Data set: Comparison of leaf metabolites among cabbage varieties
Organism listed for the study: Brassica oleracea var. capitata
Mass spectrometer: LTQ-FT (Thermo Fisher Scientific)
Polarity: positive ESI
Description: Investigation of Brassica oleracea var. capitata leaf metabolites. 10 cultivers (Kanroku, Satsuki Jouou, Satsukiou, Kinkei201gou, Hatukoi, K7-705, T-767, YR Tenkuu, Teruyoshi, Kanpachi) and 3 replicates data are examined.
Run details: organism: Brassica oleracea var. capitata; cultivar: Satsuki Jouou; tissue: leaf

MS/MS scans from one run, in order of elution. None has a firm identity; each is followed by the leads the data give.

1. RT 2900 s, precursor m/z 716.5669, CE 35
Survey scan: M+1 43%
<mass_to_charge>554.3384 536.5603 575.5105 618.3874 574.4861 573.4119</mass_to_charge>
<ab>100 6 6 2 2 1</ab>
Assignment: Ion formula probably C40H78NO9+. This scan alone may not settle the call. Much of the strong signal is not assigned to this ion.

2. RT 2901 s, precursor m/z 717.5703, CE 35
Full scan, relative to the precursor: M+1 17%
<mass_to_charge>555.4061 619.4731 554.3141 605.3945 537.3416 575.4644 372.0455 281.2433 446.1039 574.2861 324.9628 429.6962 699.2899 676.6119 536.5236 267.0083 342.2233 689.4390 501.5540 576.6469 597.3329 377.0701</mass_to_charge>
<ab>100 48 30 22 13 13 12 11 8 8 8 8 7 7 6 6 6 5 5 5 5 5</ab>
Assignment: Ion formula probably C40H78NO9+. What was isolated is the M+1 isotope of that ion.

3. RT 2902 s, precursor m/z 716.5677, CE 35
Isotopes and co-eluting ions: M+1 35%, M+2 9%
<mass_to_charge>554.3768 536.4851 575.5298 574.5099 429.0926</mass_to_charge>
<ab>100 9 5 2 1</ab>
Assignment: Ion formula probably C40H78NO9+. This scan alone may not settle the call. Much of the strong signal is not assigned to this ion.

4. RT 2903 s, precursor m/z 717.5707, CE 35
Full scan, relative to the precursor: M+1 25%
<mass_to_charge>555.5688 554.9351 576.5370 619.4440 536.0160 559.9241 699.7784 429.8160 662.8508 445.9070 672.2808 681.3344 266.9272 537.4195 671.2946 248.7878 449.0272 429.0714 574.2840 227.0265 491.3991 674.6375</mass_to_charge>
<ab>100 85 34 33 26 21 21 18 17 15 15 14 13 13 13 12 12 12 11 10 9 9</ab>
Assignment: Ion formula probably C40H78NO9+. What was isolated is the M+1 isotope of that ion.

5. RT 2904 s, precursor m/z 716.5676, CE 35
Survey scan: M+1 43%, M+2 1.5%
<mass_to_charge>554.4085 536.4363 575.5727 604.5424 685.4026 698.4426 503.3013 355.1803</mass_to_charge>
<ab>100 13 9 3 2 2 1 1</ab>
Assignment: Ion formula probably C40H78NO9+. This scan alone may not settle the call. Much of the strong signal is not assigned to this ion.

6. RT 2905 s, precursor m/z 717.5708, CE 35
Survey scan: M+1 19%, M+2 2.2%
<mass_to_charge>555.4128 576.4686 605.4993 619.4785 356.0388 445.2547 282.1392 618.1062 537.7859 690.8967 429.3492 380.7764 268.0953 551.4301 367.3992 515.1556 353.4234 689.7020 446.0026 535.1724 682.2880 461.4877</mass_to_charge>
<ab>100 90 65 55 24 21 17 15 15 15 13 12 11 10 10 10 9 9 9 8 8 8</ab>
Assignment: Ion formula probably C40H78NO9+. What was isolated is the M+1 isotope of that ion.

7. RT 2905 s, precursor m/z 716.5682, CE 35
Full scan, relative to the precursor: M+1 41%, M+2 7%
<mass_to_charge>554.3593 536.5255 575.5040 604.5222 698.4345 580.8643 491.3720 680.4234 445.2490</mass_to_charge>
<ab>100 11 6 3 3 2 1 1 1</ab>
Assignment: Ion formula probably C40H78NO9+. This scan alone may not settle the call. Much of the strong signal is not assigned to this ion.

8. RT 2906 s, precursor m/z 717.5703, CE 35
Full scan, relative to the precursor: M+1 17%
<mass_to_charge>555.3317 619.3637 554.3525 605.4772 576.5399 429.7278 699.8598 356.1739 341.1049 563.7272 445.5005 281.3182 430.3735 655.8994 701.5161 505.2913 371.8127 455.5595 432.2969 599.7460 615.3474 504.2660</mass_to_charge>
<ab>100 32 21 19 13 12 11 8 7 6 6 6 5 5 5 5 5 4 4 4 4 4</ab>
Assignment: Ion formula probably C40H78NO9+. What was isolated is the M+1 isotope of that ion.
